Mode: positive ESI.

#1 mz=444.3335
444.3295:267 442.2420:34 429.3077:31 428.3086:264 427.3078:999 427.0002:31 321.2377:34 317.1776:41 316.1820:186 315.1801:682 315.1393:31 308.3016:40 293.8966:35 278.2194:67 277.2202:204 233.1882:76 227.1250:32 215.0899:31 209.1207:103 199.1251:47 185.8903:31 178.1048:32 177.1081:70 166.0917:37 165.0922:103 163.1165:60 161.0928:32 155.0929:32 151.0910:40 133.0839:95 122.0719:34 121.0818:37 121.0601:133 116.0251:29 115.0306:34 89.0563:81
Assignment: Tentatively CC(C)(C)CC(C)(C)c1ccc(OCCOCCOCCOCCOCCO)cc1 or a related isomer (C24H42O6, [M+NH4]+). (p = 0.52). tR 9.8 min.
Peak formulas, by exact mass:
444.3295 = C24H46NO6+ (precursor)
427.3078 = C24H43O6+
315.1801 = C16H27O6+
Chance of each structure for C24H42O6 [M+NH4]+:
CC(C)(C)CC(C)(C)c1ccc(OCCOCCOCCOCCOCCO)cc1 41%
other 59%

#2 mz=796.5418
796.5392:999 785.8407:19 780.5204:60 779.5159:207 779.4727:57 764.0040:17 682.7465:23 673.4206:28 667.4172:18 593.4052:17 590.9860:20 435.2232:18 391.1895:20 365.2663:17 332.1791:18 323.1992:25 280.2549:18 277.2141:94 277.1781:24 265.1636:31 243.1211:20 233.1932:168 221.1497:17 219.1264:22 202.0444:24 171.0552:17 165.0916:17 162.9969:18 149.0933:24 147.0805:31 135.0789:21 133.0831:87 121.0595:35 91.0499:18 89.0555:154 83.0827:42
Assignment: Best ion formula, uncertain: C40H78NO14+. A better scan would help confirm this. tR 9.8 min.

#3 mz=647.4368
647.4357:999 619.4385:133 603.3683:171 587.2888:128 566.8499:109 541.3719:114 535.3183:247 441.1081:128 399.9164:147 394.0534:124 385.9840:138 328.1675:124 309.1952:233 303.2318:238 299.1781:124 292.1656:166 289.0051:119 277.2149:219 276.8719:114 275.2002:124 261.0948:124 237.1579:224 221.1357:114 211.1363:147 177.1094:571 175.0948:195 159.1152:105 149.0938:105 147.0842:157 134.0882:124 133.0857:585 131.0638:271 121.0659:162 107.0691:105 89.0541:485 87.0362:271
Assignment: Best ion formula, uncertain: C34H63O11+. A better scan would help confirm this. Some main peaks are unassigned, so the spectrum may be mixed. tR 9.9 min.

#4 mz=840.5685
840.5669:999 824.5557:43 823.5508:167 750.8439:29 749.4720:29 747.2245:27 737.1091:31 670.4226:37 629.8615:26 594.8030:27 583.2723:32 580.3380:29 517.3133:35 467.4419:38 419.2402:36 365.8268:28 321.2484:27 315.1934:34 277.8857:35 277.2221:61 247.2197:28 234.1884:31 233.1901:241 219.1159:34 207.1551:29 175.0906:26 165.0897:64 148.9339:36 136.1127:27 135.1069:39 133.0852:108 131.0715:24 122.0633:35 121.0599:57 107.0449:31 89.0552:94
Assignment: Best ion formula, uncertain: C42H82NO15+. This spectrum alone may not be enough to confirm it. tR 9.9 min.

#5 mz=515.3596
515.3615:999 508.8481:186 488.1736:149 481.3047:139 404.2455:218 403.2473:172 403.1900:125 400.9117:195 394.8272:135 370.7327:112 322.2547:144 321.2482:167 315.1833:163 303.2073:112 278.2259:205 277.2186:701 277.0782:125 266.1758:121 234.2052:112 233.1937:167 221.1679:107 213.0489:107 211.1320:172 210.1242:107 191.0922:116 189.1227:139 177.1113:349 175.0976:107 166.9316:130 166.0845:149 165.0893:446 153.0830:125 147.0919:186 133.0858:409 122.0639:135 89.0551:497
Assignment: Best ion formula, uncertain: C28H51O8+. A better scan would help confirm this. tR 10.0 min.

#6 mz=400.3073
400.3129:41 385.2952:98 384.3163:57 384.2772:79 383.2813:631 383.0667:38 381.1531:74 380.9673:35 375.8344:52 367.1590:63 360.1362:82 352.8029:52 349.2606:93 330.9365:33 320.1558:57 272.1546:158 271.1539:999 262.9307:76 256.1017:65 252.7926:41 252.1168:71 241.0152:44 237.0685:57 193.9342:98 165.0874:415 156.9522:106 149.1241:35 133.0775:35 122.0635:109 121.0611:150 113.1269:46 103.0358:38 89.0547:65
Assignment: Best ion formula, uncertain: C22H42NO5+. (p = 0.69). tR 10.0 min.
Peak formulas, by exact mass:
383.2813 = C22H39O5+
271.1539 = C14H23O5+

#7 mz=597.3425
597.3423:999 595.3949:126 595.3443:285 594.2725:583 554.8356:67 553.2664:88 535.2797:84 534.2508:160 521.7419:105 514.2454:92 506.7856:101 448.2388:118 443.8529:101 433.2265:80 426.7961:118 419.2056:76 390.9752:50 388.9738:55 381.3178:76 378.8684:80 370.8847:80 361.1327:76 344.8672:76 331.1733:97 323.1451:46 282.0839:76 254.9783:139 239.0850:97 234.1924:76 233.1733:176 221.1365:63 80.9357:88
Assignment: Composition C30H54KO9+; not identified further. Another ion of the same compound would help confirm this. Some main peaks are unassigned, so the spectrum may be mixed. tR 10.2 min.

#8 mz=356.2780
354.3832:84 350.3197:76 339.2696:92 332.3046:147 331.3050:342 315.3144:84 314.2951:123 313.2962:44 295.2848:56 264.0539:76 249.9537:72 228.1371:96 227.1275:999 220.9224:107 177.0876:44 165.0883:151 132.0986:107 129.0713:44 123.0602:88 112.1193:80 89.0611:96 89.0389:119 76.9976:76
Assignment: Best ion formula, uncertain: C20H38NO4+. (p = 0.81). tR 10.2 min.
Peak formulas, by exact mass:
227.1275 = C12H19O4+
89.0389 = C7H5+

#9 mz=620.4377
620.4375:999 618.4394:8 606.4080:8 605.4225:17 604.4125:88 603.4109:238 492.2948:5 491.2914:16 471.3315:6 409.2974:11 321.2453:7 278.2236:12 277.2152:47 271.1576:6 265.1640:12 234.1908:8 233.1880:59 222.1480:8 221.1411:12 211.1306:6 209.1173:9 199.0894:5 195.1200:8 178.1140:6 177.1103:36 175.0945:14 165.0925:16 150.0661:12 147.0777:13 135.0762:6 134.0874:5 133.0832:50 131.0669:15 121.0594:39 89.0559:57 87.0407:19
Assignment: [M+NH4]+ of C32H58O10; best candidate, uncertain: Igepal CA, CC(C)(C)CC(C)(C)c1ccc(OCCOCCOCCOCCOCCOCCOCCOCCOCCO)cc1. Class: Benzene and substituted derivatives. (p = 0.59). tR 10.3 min.
Peak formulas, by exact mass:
620.4375 = C32H62NO10+ (precursor)
603.4109 = C32H59O10+
277.2152 = C18H29O2+
265.1640 = C12H25O6+
175.0945 = C8H15O4+
Chance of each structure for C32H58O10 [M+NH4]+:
Igepal CA, CC(C)(C)CC(C)(C)c1ccc(OCCOCCOCCOCCOCCOCCOCCOCCOCCO)cc1 59%
CCCCCCCCc1ccc(OCCOCCOCCOCCOCCOCCOCCOCCOCCO)cc1 13%
other 28%

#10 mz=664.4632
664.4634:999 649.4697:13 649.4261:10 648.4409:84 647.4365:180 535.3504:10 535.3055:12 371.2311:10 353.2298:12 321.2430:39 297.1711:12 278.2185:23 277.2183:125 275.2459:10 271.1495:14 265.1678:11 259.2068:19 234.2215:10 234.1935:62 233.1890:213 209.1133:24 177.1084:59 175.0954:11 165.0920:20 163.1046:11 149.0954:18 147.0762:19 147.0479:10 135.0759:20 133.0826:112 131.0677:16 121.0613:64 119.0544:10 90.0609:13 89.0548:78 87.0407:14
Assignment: Composition C34H66NO11+; not identified further. A better scan would help confirm this. tR 10.3 min.

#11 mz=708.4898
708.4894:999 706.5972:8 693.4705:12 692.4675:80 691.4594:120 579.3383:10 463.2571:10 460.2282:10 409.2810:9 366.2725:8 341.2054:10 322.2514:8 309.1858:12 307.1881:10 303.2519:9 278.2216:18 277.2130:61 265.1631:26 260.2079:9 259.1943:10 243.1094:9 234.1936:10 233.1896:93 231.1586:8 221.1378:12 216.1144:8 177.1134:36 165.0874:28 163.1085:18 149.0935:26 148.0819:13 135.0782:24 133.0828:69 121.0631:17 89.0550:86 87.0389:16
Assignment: Composition C36H70NO12+; not identified further. A better scan would help confirm this. (p = 0.93). tR 10.3 min.
Peak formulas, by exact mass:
708.4894 = C36H70NO12+ (precursor)
691.4594 = C36H67O12+
579.3383 = C28H51O12+
409.2810 = C20H41O8+
322.2514 = C23H32N+
309.1858 = C21H25O2+
307.1881 = C18H27O4+
303.2519 = C17H35O4+
277.2130 = C18H29O2+
265.1631 = C12H25O6+
231.1586 = C12H23O4+
221.1378 = C10H21O5+

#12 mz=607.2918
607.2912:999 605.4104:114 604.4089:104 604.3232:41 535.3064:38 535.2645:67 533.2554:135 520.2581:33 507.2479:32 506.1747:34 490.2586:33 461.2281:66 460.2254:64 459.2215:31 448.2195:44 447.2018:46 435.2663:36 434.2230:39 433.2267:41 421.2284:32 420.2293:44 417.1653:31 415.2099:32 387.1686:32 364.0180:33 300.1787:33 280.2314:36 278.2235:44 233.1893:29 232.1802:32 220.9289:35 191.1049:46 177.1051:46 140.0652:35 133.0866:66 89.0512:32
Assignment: Likely formula C36H38N4O5 ([M+H]+, ion C36H39N4O5+). Class: Tetrapyrroles and derivatives. A better scan would help confirm this. (p = 0.76). tR 10.3 min.
Peak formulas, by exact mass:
607.2912 = C36H39N4O5+ (precursor)
535.3064 = C34H39N4O2+
535.2645 = C33H35N4O3+
533.2554 = C33H33N4O3+
520.2581 = C33H34N3O3+
490.2586 = C30H36NO5+
448.2195 = C26H30N3O4+
434.2230 = C29H28N3O+
433.2267 = C30H29N2O+
421.2284 = C29H29N2O+
415.2099 = C25H27N4O2+
300.1787 = C15H26NO5+
278.2235 = C16H28N3O+
232.1802 = C14H22N3+
191.1049 = C12H15O2+

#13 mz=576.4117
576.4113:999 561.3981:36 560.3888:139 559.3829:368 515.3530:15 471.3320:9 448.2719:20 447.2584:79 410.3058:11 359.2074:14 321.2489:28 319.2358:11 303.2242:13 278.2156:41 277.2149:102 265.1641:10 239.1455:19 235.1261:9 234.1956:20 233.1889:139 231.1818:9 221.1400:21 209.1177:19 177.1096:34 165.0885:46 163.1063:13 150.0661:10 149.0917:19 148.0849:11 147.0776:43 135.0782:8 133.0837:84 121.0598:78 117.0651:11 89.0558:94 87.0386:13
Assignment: [M+NH4]+ of C30H54O9, probably Anapoe-X-114, CC(C)(C)CC(C)(C)c1ccc(OCCOCCOCCOCCOCCOCCOCCOCCO)cc1. Class: Benzene and substituted derivatives. (p = 0.74). tR 10.3 min.
Peak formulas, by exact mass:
576.4113 = C30H58NO9+ (precursor)
559.3829 = C30H55O9+
515.3530 = C28H51O8+ (piece *OCCOCCOCCOCCOCCOCCOCCOc1ccc(C(C)(C)CC(C)(C)C)cc1)
447.2584 = C22H39O9+ (piece *c1ccc(OCCOCCOCCOCCOCCOCCOCCOCCO)cc1)
277.2149 = C18H29O2+ (piece *CCOCCOc1ccc(C(C)(C)CC(C)(C)C)cc1)
209.1177 = C12H17O3+
Chance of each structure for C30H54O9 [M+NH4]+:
Anapoe-X-114, CC(C)(C)CC(C)(C)c1ccc(OCCOCCOCCOCCOCCOCCOCCOCCO)cc1 74%
CCCCCCCCc1ccc(OCCOCCOCCOCCOCCOCCOCCOCCO)cc1 4%
other 22%

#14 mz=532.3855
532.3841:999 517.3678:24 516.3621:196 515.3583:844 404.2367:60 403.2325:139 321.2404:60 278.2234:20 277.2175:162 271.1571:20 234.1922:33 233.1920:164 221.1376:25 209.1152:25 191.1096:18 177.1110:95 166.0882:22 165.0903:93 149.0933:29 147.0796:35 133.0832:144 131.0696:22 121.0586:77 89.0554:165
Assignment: [M+NH4]+ of C28H50O8, probably CC(C)(C)CC(C)(C)c1ccc(OCCOCCOCCOCCOCCOCCOCCO)cc1. Class: Benzene and substituted derivatives. (p = 0.76). tR 10.3 min.
Peak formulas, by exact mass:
532.3841 = C28H54NO8+ (precursor)
515.3583 = C28H51O8+
403.2325 = C20H35O8+ (piece *c1ccc(OCCOCCOCCOCCOCCOCCOCCO)cc1)
277.2175 = C18H29O2+ (piece *CCOCCOc1ccc(C(C)(C)CC(C)(C)C)cc1)
165.0903 = C10H13O2+
147.0796 = C10H11O+
Chance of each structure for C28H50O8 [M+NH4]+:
CC(C)(C)CC(C)(C)c1ccc(OCCOCCOCCOCCOCCOCCOCCO)cc1 76%
CCCCCC(C)(C)c1ccc(OCCOCCOCCOCCOCCOCCOCCO)cc1 4%
other 20%

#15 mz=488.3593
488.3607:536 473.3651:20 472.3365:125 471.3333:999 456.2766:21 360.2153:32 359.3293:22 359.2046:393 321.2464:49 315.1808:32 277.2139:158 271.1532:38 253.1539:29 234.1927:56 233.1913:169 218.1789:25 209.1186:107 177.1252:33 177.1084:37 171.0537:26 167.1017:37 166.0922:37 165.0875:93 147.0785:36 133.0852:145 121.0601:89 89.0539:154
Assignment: [M+NH4]+ of C26H46O7, probably CC(C)(C)CC(C)(C)c1ccc(OCCOCCOCCOCCOCCOCCO)cc1. Class: Benzene and substituted derivatives. (p = 0.75). tR 10.3 min.
Peak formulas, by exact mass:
488.3607 = C26H50NO7+ (precursor)
471.3333 = C26H47O7+
359.2046 = C18H31O7+ (piece *c1ccc(OCCOCCOCCOCCOCCOCCO)cc1)
Chance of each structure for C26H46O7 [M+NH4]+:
CC(C)(C)CC(C)(C)c1ccc(OCCOCCOCCOCCOCCOCCO)cc1 75%
other 25%

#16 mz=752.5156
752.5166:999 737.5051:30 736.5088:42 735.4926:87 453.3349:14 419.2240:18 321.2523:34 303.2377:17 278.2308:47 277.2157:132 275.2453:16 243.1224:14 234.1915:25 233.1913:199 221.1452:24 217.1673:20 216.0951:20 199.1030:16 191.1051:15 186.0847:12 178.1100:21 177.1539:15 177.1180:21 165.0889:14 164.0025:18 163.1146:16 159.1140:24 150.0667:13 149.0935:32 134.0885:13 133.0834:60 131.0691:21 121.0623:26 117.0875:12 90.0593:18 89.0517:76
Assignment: Best ion formula, uncertain: C38H74NO13+. A better scan would help confirm this. (p = 0.80). tR 10.4 min.
Peak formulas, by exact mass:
752.5166 = C38H74NO13+ (precursor)
735.4926 = C38H71O13+
419.2240 = C20H35O9+
278.2308 = C14H32NO4+
277.2157 = C18H29O2+
243.1224 = C12H19O5+
191.1051 = C12H15O2+
165.0889 = C10H13O2+
131.0691 = C6H11O3+
Chance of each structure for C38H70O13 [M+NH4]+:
CCCCCCCCc1ccc(OCCOCCOCCOCCOCCOCCOCCOCCOCCOCCOCCOCCO)cc1 10%
CC(C)(C)CC(C)(C)c1ccc(OCCOCCOCCOCCOCCOCCOCCOCCOCCOCCOCCOCCO)cc1 3%
other 87%

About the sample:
Sample origin: Citrus sinensis
Instrument: maXis 4G
Sample: extract: ethanol (100%); material: leaf
Study: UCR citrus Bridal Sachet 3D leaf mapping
Keywords: citrus, orange, HLB, greening, leaf
